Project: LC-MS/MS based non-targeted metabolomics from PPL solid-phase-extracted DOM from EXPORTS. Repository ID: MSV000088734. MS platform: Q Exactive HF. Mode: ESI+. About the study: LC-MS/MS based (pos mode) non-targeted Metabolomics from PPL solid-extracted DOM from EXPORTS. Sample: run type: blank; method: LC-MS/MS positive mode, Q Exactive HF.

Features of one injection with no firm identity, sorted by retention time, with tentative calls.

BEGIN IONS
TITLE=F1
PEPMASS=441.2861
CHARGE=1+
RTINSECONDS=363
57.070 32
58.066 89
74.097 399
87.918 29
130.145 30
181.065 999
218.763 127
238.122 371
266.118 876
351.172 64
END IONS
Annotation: Fragments with one fitting formula: 74.097 C4H12N+, 58.066 C3H8N+. No confident formula. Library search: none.

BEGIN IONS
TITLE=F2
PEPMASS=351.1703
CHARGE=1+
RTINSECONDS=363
58.066 53 C3H8N+
74.097 21
181.065 999 C13H9O+ (C8H14N2O2 lost)
223.051 22
238.123 166 C16H16NO+ (C5H7NO2 lost)
266.118 105 C17H16NO2+ (C4H7NO lost)
END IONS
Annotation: Best ion formula, uncertain: C21H23N2O3+.

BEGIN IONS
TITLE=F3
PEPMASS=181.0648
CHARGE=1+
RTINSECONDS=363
57.897 37
111.969 42
116.972 137
121.101 57
135.081 82
152.062 121 C12H8+•
153.070 805 C12H9+ (CO lost)
157.992 76
181.065 999 precursor
END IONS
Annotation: Best ion formula, uncertain: C13H9O+. A better scan would help confirm this.
Chance of each structure: 16% Fluorenone, O=C1c2ccccc2-c2ccccc21 as [M+H]+; 3% 4-phenylbenzoic-acid, O=C(O)c1ccc(-c2ccccc2)cc1 as [M+H-H2O]+; 81% something else

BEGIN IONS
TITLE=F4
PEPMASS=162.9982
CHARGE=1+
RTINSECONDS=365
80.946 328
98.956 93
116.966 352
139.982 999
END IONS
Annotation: Likely inorganic or metal-containing ion.

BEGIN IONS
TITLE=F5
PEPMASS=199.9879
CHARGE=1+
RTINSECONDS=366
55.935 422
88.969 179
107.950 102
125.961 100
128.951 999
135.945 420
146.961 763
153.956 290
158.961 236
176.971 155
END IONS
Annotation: Likely inorganic or metal-containing ion.

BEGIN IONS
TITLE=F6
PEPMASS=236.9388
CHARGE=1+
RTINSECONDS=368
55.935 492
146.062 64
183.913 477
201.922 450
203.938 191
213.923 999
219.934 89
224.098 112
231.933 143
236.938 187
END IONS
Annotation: Likely inorganic or metal-containing ion.

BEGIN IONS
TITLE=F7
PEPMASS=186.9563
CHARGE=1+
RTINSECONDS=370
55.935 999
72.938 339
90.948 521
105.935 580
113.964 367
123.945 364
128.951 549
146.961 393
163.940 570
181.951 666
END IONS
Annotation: Likely inorganic or metal-containing ion.

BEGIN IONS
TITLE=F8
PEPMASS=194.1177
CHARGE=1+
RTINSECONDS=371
55.069 37
58.066 269 C3H8N+ (C8H8O2 lost)
64.962 32
82.934 73
135.044 780 C8H7O2+ (C3H9N lost)
141.970 198
147.957 57
170.972 176
194.117 999 precursor
END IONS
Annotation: Tentatively (4-carboxyphenyl)methyl-trimethylazanium, C[N+](C)(C)Cc1ccc(C(=O)O)cc1 (C11H16NO2, [M]+). A better scan would help confirm this.
Chance of each structure for C11H16NO2 [M]+: 53% (4-carboxyphenyl)methyl-trimethylazanium, C[N+](C)(C)Cc1ccc(C(=O)O)cc1; 6% (3-carboxyphenyl)methyl-trimethylazanium, C[N+](C)(C)Cc1cccc(C(=O)O)c1; 41% something else

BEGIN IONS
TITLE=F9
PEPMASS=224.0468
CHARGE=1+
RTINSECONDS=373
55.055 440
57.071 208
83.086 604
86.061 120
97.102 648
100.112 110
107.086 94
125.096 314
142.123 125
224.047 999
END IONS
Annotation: Fragments with one fitting formula: 107.086 C8H11+, 86.061 C4H8NO+. No confident formula. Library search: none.

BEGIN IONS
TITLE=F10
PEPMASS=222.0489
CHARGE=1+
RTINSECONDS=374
55.055 400 C4H7+ (C4H10BrNO lost)
57.071 188 C4H9+ (C4H8BrNO lost)
83.086 586 C6H11+ (C2H6BrNO lost)
86.061 107 C4H8NO+ (C4H9Br lost)
97.102 641 C7H13+ (CH4BrNO lost)
100.112 96 C6H14N+ (C2H3BrO lost)
107.086 108 C8H11+ (H6BrNO lost)
125.096 283
142.123 119 C8H16NO+ (HBr lost)
222.049 999 precursor
END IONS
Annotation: Best ion formula, uncertain: C8H17BrNO+.
Chance of each structure for C8H16BrNO [M+H]+: 6% CCCCCC(Br)CC(N)=O (in silico); 4% 8-bromooctanamide, NC(=O)CCCCCCCBr; 90% something else

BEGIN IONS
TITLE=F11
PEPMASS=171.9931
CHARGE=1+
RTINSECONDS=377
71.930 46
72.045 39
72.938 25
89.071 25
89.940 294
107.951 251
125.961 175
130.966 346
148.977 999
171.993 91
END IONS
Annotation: Likely inorganic or metal-containing ion.

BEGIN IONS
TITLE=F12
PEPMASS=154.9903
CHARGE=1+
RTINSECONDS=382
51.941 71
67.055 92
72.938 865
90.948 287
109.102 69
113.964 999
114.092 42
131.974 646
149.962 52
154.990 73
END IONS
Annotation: Likely inorganic or metal-containing ion.

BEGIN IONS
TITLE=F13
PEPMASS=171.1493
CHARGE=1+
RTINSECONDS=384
55.055 88 C4H7+ (C5H12N2O lost)
72.045 836 C3H6NO+ (C6H13N lost)
83.086 238 C6H11+ (C3H8N2O lost)
89.071 999 C3H9N2O+ (C6H10 lost)
89.940 166
107.951 129
125.961 121
130.967 201
148.977 588
171.149 850 precursor
END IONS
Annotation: Tentatively 3-Cyclohexyl-1,1-dimethylurea, CN(C)C(=O)NC1CCCCC1 or a related isomer (C9H18N2O, [M+H]+).
Chance of each structure for C9H18N2O [M+H]+: 48% 3-Cyclohexyl-1,1-dimethylurea, CN(C)C(=O)NC1CCCCC1; 52% something else

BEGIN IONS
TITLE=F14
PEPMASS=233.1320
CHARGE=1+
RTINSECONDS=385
72.045 372 C3H6NO+ (C7H15NOS lost)
93.986 32
100.076 999 C5H10NO+ (C5H11NOS lost)
194.940 64
216.773 207
END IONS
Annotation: C10H21N2O2S+; most likely C10H20N2O2S as [M+H]+. No structure assigned.

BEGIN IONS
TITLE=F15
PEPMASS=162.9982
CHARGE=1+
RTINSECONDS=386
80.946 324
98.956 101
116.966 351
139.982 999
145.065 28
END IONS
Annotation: Likely inorganic or metal-containing ion.

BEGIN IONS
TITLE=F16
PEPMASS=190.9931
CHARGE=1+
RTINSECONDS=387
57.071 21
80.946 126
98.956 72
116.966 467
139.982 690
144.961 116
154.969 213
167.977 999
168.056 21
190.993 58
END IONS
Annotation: Likely inorganic or metal-containing ion.

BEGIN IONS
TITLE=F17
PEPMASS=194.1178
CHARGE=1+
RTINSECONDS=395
58.066 328 C3H8N+ (C8H8O2 lost)
82.934 52
135.044 825 C8H7O2+ (C3H9N lost)
137.096 52 C9H13O+ (C2H3NO lost)
138.100 148
141.970 270
142.979 47
170.973 213
176.151 53
194.118 999 precursor
END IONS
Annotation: Tentatively (4-carboxyphenyl)methyl-trimethylazanium, C[N+](C)(C)Cc1ccc(C(=O)O)cc1 (C11H16NO2, [M]+). A better scan would help confirm this.
Chance of each structure for C11H16NO2 [M]+: 53% (4-carboxyphenyl)methyl-trimethylazanium, C[N+](C)(C)Cc1ccc(C(=O)O)cc1; 6% (3-carboxyphenyl)methyl-trimethylazanium, C[N+](C)(C)Cc1cccc(C(=O)O)c1; 41% something else

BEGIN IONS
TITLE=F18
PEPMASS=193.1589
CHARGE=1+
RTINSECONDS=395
95.086 38 C7H11+ (C6H10O lost)
109.101 158 C8H13+ (C5H8O lost)
119.086 68 C9H11+ (C4H10O lost)
121.101 52 C9H13+ (C4H8O lost)
133.101 41 C10H13+ (C3H8O lost)
135.117 107 C10H15+ (C3H6O lost)
137.096 686 C9H13O+ (C4H8 lost)
151.112 86 C10H15O+ (C3H6 lost)
175.148 173 C13H19+ (H2O lost)
193.159 999 precursor
END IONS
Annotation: C13H21O+; most likely C13H20O as [M+H]+. No structure assigned.
Chance of each structure for C13H20O [M+H]+: 42% Ionone, CC(=O)C=CC1C(C)=CCCC1(C)C; 4% 3,5,5-trimethyl-6-(2-methylprop-1-enyl)cyclohex-3-en-1-one, CC(C)=CC1C(=O)CC(C)=CC1(C)C; 54% something else

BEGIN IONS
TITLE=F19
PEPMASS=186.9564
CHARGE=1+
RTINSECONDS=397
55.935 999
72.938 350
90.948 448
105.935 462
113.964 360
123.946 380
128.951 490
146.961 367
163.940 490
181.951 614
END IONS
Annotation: Likely inorganic or metal-containing ion.

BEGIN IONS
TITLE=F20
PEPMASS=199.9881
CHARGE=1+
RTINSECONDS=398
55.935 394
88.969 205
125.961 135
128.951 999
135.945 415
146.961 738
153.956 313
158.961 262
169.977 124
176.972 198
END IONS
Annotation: Likely inorganic or metal-containing ion.

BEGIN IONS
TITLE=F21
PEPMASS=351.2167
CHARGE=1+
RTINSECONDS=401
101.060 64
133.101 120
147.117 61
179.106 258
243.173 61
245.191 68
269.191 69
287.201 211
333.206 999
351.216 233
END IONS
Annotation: C20H31O5+; most likely C20H30O5 as [M+H]+. No structure assigned.

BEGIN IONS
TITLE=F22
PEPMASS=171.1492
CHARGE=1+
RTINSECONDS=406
55.055 92 C4H7+ (C5H12N2O lost)
72.045 810 C3H6NO+ (C6H13N lost)
83.086 202 C6H11+ (C3H8N2O lost)
89.071 999 C3H9N2O+ (C6H10 lost)
89.940 170
107.951 110
125.961 118
130.967 192
148.977 554
171.149 857 precursor
END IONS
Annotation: C9H19N2O+; most likely C9H18N2O as [M+H]+. No structure assigned.
Chance of each structure for C9H18N2O [M+H]+: 49% 3-Cyclohexyl-1,1-dimethylurea, CN(C)C(=O)NC1CCCCC1; 51% something else

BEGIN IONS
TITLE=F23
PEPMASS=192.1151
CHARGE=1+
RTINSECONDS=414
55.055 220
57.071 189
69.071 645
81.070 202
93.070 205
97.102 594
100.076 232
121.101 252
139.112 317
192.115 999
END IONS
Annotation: Fragments with one fitting formula: 139.112 C9H15O+, 121.101 C9H13+, 100.076 C5H10NO+, 97.102 C7H13+, 93.070 C7H9+, 81.070 C6H9+, 69.071 C5H9+. No confident formula. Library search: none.

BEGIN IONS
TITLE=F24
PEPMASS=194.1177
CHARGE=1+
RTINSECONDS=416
58.066 229 C3H8N+ (C8H8O2 lost)
69.070 54 C5H9+ (C6H7NO2 lost)
73.097 39
80.991 38
82.934 76
107.050 46 C7H7O+ (C4H9NO lost)
135.044 893 C8H7O2+ (C3H9N lost)
141.971 283
170.973 203
194.117 999 precursor
END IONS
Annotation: Tentatively (4-carboxyphenyl)methyl-trimethylazanium, C[N+](C)(C)Cc1ccc(C(=O)O)cc1 (C11H16NO2, [M]+).
Chance of each structure for C11H16NO2 [M]+: 54% (4-carboxyphenyl)methyl-trimethylazanium, C[N+](C)(C)Cc1ccc(C(=O)O)cc1; 6% (3-carboxyphenyl)methyl-trimethylazanium, C[N+](C)(C)Cc1cccc(C(=O)O)c1; 40% something else

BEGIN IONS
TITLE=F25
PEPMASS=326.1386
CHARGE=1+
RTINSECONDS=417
105.034 280 C7H5O+
133.052 497 C8H7NO+•
137.047 242 C7H7NO2+•
167.086 999 C13H11+ (C6H9NO4 lost)
195.080 416 C14H11O+ (C5H9NO3 lost)
210.091 340 C14H12NO+ (C5H8O3 lost)
211.076 333 C14H11O2+ (C5H9NO2 lost)
238.086 971 C15H12NO2+ (C4H8O2 lost)
239.070 731 C15H11O3+ (C4H9NO lost)
256.097 651
END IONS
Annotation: C19H20NO4+; most likely C19H19NO4 as [M+H]+. No structure assigned.

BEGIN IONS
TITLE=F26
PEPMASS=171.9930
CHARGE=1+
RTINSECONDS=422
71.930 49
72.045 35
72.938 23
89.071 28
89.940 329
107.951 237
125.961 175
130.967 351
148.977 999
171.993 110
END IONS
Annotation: Likely inorganic or metal-containing ion.

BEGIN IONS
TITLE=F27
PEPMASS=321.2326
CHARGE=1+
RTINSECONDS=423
74.097 42 C4H12N+
165.792 40
200.124 40
236.130 128
237.139 100 C16H17N2+ (C6H12 lost)
263.154 521
278.178 999 C19H22N2+•
279.096 126
279.185 559 C19H23N2+ (C3H6 lost)
321.234 116 precursor
END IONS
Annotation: C22H29N2+; most likely C22H28N2 as [M+H]+. No structure assigned.

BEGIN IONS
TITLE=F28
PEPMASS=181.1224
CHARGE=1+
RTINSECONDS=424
95.086 80 C7H11+ (C4H6O2 lost)
107.086 113 C8H11+ (C3H6O2 lost)
116.972 307
121.101 149 C9H13+ (C2H4O2 lost)
123.081 57 C8H11O+ (C3H6O lost)
135.117 322 C10H15+ (CH2O2 lost)
139.988 59
157.992 79
163.111 221
181.122 999 precursor
END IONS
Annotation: [M+H]+ of C11H16O2, probably Dihydroactinidiolide, CC1(C)CCCC2(C)OC(=O)C=C12. Likely class: Benzofurans.
Chance of each structure for C11H16O2 [M+H]+: 84% Dihydroactinidiolide, CC1(C)CCCC2(C)OC(=O)C=C12; 16% something else

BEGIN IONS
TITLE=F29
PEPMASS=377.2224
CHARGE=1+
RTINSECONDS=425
57.071 999 C4H9+
218.850 40
222.114 66
223.123 473 C15H15N2+ (C9H14O2 lost)
249.102 487 C16H13N2O+ (C8H16O lost)
307.181 53 C20H23N2O+ (C4H6O lost)
335.175 510
377.222 267 precursor
END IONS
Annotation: Best ion formula, uncertain: C24H29N2O2+.

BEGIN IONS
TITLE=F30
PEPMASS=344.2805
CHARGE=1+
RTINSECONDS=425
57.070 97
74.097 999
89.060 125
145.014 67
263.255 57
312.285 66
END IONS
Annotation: Fragments with one fitting formula: 89.060 C4H9O2+, 74.097 C4H12N+, 57.070 C4H9+. Candidate ion formulas, none certain: C19H38NO4+, score 0.40. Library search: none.
